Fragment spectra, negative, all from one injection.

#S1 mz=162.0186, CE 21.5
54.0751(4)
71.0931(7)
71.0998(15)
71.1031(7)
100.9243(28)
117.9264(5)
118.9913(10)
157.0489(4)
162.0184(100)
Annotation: Likely inorganic or metal-containing ion. A better scan would help confirm this. Confidence 0.78. RT = 33.1 min

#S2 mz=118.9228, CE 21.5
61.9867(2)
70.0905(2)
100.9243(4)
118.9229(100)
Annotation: Likely inorganic or metal-containing ion. A better scan would help confirm this. Confidence 0.78. RT = 33.1 min

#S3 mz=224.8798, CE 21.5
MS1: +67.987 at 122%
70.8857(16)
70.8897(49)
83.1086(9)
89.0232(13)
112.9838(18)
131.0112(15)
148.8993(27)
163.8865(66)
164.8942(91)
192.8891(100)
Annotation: Likely inorganic or metal-containing ion. Confidence 0.80. RT = 33.1 min

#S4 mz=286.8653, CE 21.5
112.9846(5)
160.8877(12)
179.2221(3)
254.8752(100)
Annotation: Likely inorganic or metal-containing ion. A better scan would help confirm this. Confidence 0.78. RT = 33.1 min

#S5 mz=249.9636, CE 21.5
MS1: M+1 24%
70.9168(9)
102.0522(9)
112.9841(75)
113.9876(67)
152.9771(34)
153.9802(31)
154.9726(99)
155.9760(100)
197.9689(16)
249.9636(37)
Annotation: Likely inorganic or metal-containing ion. Confidence 0.80. RT = 33.1 min

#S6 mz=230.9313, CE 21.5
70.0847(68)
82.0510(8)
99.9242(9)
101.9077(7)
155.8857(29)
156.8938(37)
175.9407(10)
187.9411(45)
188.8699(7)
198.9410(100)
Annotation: Likely inorganic or metal-containing ion. Confidence 0.80. RT = 33.1 min

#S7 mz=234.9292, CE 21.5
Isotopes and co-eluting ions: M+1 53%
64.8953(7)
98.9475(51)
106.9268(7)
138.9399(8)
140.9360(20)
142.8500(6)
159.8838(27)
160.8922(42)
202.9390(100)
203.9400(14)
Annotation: Likely inorganic or metal-containing ion. Confidence 0.80. RT = 33.1 min

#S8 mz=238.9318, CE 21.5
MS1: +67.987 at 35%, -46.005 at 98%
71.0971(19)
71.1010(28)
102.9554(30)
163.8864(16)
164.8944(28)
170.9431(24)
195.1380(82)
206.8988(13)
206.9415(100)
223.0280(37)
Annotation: Likely inorganic or metal-containing ion. Confidence 0.80. RT = 33.1 min

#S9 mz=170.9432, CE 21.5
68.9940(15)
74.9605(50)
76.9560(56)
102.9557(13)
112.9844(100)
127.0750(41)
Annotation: Likely inorganic or metal-containing ion. Confidence 0.80. The spectrum may be mixed. RT = 33.2 min

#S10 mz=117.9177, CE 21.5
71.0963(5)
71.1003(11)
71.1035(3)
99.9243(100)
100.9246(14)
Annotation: Likely inorganic or metal-containing ion. A better scan would help confirm this. Confidence 0.78. The spectrum may be mixed. RT = 33.2 min

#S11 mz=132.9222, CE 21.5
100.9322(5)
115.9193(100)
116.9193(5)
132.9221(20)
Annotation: Likely inorganic or metal-containing ion. A better scan would help confirm this. Confidence 0.77. RT = 33.2 min

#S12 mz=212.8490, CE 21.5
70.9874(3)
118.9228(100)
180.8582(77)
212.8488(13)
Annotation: Likely inorganic or metal-containing ion. Confidence 0.80. The spectrum may be mixed. RT = 33.2 min

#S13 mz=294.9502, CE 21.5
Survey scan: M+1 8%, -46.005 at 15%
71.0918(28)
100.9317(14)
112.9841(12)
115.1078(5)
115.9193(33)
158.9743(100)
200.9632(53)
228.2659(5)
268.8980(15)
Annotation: Likely inorganic or metal-containing ion. Confidence 0.80. RT = 33.2 min

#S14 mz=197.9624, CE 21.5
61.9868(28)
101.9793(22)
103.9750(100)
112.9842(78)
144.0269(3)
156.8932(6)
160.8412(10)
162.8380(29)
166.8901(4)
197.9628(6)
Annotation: Likely inorganic or metal-containing ion. Confidence 0.80. RT = 33.2 min

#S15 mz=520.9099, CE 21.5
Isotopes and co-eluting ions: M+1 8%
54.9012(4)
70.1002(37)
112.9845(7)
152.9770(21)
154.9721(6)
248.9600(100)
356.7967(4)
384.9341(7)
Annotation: Likely inorganic or metal-containing ion. Confidence 0.80. RT = 33.2 min

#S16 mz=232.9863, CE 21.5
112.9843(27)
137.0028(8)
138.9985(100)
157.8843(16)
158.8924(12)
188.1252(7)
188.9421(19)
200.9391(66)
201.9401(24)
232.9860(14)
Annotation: Likely inorganic or metal-containing ion. Confidence 0.80. The spectrum may be mixed. RT = 33.2 min

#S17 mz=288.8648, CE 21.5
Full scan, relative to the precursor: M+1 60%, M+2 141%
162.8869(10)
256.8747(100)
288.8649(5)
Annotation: Likely inorganic or metal-containing ion. A better scan would help confirm this. Confidence 0.78. RT = 33.2 min

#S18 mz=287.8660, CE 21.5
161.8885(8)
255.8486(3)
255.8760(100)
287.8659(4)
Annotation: Likely inorganic or metal-containing ion. A better scan would help confirm this. Confidence 0.78. RT = 33.2 min

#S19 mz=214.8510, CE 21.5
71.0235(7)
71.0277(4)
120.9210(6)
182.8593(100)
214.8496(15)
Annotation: Likely inorganic or metal-containing ion. A better scan would help confirm this. Confidence 0.78. The spectrum may be mixed. RT = 33.2 min

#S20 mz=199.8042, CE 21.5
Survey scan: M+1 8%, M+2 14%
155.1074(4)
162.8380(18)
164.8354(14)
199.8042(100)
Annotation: Likely inorganic or metal-containing ion. A better scan would help confirm this. Confidence 0.78. RT = 33.2 min

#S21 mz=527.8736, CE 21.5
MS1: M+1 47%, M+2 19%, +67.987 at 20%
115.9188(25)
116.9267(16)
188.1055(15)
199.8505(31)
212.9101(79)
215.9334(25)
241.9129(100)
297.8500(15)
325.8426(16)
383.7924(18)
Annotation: Likely inorganic or metal-containing ion. Confidence 0.80. RT = 33.2 min

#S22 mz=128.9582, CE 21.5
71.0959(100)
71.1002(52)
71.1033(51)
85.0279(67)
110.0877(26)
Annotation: Likely inorganic or metal-containing ion. A better scan would help confirm this. Confidence 0.78. The spectrum may be mixed. RT = 33.2 min

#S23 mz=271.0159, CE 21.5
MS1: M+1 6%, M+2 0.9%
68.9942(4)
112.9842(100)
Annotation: Likely inorganic or metal-containing ion. Confidence 0.80. RT = 33.2 min

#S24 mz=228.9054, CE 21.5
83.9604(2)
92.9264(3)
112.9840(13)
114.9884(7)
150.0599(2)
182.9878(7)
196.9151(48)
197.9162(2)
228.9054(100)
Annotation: Likely inorganic or metal-containing ion. Confidence 0.80. RT = 33.2 min

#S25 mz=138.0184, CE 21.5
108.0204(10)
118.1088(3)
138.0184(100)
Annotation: Likely inorganic or metal-containing ion. A better scan would help confirm this. Confidence 0.78. RT = 33.2 min

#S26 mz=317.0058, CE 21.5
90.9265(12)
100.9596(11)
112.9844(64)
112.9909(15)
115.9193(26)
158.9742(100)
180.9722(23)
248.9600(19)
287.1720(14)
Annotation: Likely inorganic or metal-containing ion. Confidence 0.80. RT = 33.2 min

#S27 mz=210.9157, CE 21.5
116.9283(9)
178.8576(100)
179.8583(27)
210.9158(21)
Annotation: Likely inorganic or metal-containing ion. Confidence 0.80. The spectrum may be mixed. RT = 33.2 min

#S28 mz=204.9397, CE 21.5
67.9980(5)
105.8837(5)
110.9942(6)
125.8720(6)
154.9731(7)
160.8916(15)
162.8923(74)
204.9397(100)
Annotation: Likely inorganic or metal-containing ion. Confidence 0.80. RT = 33.2 min

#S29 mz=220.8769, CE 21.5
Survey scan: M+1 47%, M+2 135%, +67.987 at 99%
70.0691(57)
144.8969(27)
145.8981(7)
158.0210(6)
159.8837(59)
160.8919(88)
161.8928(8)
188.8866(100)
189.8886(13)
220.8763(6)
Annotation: Likely inorganic or metal-containing ion. Confidence 0.80. RT = 33.3 min

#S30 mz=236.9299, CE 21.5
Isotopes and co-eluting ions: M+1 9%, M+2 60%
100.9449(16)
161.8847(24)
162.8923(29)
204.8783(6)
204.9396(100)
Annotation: Likely inorganic or metal-containing ion. Confidence 0.80. RT = 33.3 min

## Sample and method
Organism: Solanum lycopersicum
Instrument: Thermo Q Exactive Plus Orbitrap
Study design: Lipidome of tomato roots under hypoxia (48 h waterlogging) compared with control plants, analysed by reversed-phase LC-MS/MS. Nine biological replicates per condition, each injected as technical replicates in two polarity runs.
Method: C30 reversed phase, negative mode
Treatment: control (no waterlogging)
Extract: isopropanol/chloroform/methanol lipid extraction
Strain: Moneymaker
Material: roots
Dataset: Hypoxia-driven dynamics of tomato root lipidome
